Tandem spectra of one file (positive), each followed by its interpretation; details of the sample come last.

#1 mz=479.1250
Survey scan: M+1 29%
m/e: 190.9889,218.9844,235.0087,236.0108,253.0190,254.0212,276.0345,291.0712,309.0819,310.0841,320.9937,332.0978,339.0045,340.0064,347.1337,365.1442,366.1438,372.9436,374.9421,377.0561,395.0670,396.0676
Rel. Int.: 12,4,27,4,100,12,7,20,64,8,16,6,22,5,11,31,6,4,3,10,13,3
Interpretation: Tentative formulas, best first: C23H22F3N2O4S+, score 0.53. Top candidate: [M+H]+ of C23H21F3N2O4S. If C23H22F3N2O4S+: fragment formulas: 377.0561 C21H11F2N2OS+, 339.0045 C14H6F3N2O3S+, 190.9889 C6H2F3N2S+. Eluted at 1.2 min. Collision energy 30.

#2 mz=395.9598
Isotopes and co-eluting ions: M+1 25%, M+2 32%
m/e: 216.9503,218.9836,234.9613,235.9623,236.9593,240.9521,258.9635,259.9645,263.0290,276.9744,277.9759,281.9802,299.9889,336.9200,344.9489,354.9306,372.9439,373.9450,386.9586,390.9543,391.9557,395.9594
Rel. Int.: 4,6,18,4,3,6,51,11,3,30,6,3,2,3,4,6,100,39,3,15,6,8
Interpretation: Likely inorganic or metal-containing ion. Eluted at 1.3 min. Collision energy 30.

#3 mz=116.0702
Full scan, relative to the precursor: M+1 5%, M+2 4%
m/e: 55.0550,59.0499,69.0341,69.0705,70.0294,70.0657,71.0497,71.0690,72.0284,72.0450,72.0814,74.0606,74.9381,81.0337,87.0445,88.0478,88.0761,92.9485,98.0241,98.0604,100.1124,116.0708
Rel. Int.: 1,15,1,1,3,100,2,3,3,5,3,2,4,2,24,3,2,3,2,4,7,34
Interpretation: Likely Proline, O=C(O)C1CCCN1 (C5H9NO2, [M+H]+). Class: Carboxylic acids and derivatives. Eluted at 0.6 min. Collision energy 30.
Possible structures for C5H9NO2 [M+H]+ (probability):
0.79 Proline, O=C(O)C1CCCN1
0.21 other
Assigned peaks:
m/z 59.0499 C3H7O+ (C2H3NO lost)
m/z 70.0657 C4H8N+ pyrrolinium (proline/pyrrolidine immonium)
m/z 72.0450 C3H6NO+ (C2H4O lost)
m/z 87.0445 C4H7O2+ (CH3N lost)
m/z 116.0708 C5H10NO2+ (precursor)

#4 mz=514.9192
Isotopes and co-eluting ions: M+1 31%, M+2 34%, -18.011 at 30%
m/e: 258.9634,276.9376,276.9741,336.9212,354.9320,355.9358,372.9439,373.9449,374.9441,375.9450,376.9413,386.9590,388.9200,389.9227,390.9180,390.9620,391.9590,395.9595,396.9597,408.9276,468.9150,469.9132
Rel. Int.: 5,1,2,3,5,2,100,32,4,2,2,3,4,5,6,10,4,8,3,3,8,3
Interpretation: Likely inorganic or metal-containing ion. Eluted at 1.2 min. Collision energy 30.

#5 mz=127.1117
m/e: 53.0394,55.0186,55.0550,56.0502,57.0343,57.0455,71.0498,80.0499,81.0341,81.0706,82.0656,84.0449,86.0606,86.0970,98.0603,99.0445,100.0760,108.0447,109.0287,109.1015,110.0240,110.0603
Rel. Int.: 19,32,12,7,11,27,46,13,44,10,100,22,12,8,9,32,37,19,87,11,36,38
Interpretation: Ion C8H15O+, likely [M+H]+ of C8H14O; structure open. The spectrum may be mixed. Eluted at 1.0 min. Collision energy 30.

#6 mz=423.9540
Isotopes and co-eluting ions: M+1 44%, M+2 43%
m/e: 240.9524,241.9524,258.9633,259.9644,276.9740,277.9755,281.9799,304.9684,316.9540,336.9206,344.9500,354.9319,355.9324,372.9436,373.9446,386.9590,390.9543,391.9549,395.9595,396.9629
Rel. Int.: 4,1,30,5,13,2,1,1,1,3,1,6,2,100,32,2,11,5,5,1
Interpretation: Likely inorganic or metal-containing ion. Eluted at 1.3 min. Collision energy 30.

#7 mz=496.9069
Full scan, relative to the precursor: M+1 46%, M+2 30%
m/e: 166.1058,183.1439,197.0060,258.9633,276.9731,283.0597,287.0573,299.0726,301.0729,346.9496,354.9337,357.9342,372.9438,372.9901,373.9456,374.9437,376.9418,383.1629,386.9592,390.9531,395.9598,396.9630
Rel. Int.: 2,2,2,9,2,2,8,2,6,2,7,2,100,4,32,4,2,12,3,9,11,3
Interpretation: Likely inorganic or metal-containing ion. Eluted at 1.3 min. Collision energy 30.

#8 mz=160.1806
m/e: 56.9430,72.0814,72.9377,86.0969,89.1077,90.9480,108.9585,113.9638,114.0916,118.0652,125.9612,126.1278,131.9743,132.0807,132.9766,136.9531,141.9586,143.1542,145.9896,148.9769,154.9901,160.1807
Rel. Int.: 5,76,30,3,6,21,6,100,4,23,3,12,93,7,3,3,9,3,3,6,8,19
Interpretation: Tentative composition C8H22N3+. This spectrum alone may not be enough to confirm it. Much of the strong signal is not assigned to this ion. The spectrum may be mixed. Eluted at 1.1 min. Collision energy 30.

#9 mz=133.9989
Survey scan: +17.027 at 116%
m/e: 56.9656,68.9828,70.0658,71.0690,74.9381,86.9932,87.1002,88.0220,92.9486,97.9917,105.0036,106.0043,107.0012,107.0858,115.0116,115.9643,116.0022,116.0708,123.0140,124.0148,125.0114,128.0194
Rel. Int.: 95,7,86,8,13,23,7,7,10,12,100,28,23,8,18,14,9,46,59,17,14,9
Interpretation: No annotation. Eluted at 1.3 min. Collision energy 30.

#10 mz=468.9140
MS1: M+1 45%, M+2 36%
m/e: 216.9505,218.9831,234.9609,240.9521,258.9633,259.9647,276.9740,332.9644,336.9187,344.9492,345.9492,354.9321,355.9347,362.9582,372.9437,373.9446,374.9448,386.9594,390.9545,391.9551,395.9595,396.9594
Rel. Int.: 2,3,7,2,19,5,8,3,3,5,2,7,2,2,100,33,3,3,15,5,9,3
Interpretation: Likely inorganic or metal-containing ion. Eluted at 1.2 min. Collision energy 30.

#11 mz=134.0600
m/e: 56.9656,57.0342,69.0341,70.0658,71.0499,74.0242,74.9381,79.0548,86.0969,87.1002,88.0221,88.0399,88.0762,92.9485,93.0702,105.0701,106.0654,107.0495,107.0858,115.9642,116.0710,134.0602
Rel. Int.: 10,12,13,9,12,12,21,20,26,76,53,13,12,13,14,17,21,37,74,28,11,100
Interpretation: Ion C8H8NO+, likely [M+H]+ of C8H7NO; structure open. The spectrum may be mixed. Eluted at 1.0 min. Collision energy 30.

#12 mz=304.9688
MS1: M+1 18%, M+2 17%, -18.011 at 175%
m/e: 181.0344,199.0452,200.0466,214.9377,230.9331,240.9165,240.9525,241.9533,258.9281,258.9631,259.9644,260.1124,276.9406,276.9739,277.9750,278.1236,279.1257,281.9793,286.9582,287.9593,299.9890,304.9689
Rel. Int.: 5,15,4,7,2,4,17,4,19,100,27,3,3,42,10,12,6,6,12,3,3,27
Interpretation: Likely inorganic or metal-containing ion. Eluted at 1.2 min. Collision energy 30.

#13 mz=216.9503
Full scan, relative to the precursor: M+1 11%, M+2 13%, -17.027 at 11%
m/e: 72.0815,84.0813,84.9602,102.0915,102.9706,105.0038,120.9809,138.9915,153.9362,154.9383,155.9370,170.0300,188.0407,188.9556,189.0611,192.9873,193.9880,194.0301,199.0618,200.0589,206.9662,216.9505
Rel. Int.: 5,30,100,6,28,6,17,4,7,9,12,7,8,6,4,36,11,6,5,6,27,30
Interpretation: Likely inorganic or metal-containing ion. Eluted at 1.3 min. Collision energy 30.

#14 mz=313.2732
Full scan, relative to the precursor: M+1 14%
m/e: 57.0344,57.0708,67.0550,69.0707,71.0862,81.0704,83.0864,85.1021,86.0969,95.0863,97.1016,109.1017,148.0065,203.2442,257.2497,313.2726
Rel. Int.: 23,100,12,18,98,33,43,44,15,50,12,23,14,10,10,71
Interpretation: Low-mass fragments fit 109.1017 C8H13+, 97.1016 C7H13+, 95.0863 C7H11+, 86.0969 C5H12N+, 81.0704 C6H9+, 71.0862 C5H11+, 67.0550 C5H7+. Eluted at 0.6 min. Collision energy 30.

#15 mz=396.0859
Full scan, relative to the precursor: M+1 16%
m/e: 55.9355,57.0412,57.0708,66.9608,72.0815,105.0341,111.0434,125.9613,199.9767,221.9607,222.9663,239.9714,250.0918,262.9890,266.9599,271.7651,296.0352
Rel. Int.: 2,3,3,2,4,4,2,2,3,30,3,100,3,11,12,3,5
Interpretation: Likely inorganic or metal-containing ion. Eluted at 0.6 min. Collision energy 30.

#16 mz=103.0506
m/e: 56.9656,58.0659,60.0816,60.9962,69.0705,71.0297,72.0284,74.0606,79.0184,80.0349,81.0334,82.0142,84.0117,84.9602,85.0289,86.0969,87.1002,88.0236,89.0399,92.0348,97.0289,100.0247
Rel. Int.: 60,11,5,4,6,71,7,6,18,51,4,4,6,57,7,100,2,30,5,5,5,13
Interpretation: No annotation. The spectrum may be mixed. Eluted at 1.3 min. Collision energy 30.

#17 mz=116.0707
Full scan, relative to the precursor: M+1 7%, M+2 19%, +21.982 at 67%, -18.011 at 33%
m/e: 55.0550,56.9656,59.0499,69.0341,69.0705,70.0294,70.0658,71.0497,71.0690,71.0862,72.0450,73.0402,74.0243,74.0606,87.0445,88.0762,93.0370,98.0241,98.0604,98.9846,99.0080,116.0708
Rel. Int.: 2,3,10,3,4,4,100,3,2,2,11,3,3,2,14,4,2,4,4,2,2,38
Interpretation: Likely Proline, O=C(O)C1CCCN1 (C5H9NO2, [M+H]+). Class: Carboxylic acids and derivatives. Eluted at 0.9 min. Collision energy 30.
Possible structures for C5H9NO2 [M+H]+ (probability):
0.81 Proline, O=C(O)C1CCCN1
0.19 other
Assigned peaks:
m/z 59.0499 C3H7O+ (C2H3NO lost)
m/z 70.0658 C4H8N+ pyrrolinium (proline/pyrrolidine immonium)
m/z 72.0450 C3H6NO+ (C2H4O lost)
m/z 87.0445 C4H7O2+ (CH3N lost)
m/z 98.0604 C5H8NO+ (H2O lost)
m/z 116.0708 C5H10NO2+ (precursor)

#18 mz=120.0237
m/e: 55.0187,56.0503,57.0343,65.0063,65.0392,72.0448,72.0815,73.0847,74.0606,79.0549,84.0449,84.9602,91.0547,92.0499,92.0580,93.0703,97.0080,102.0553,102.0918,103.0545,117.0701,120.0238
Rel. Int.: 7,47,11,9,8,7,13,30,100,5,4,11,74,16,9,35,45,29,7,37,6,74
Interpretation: Unknown. The spectrum may be mixed. Eluted at 0.9 min. Collision energy 30.

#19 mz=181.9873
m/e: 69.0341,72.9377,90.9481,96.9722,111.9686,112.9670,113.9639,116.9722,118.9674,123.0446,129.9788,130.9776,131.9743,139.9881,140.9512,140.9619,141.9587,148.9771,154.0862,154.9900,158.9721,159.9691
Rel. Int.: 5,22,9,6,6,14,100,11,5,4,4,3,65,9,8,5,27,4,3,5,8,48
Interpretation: Likely inorganic or metal-containing ion. The spectrum may be mixed. Eluted at 0.6 min. Collision energy 30.

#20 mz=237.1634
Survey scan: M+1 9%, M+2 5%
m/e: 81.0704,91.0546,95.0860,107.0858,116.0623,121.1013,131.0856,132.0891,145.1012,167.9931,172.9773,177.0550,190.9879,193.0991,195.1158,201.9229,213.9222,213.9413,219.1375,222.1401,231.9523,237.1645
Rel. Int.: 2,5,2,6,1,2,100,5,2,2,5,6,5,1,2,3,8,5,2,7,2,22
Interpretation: Composition C18H21+; not identified further. A better scan would help confirm this. Eluted at 0.6 min. Collision energy 30.
Assigned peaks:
m/z 91.0546 C7H7+ (C11H14 lost)
m/z 107.0858 C8H11+ (C10H10 lost)
m/z 131.0856 C10H11+ (C8H10 lost)
m/z 237.1645 C18H21+ (precursor)

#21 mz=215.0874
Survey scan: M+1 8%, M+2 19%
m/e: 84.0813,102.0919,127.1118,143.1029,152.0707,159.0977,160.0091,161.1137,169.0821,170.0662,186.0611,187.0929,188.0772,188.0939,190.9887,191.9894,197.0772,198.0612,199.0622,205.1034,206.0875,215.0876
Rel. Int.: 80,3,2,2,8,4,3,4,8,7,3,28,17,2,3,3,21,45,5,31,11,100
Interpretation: Losses from the precursor: NH3 to 198.0612, H2O to 197.0772, HCN to 188.0772, CO to 187.0929. Eluted at 1.3 min. Collision energy 30.

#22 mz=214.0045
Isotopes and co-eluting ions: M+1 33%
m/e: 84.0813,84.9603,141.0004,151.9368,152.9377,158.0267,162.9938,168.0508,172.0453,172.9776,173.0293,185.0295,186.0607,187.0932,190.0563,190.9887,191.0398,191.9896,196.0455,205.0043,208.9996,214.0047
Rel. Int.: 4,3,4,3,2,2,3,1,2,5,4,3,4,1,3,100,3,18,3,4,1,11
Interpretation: Probably not a sample metabolite as such: iron adduct ion, FeC9H11ONa+. Eluted at 1.3 min. Collision energy 30.

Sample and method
Organism or sample type: Mus musculus
MS platform: Thermo Q Exactive Orbitrap
Material: kidney
Strain: C57BL/6
Method: positive mode
Time: day 21 after surgery
Treatment: sham surgery
Dataset: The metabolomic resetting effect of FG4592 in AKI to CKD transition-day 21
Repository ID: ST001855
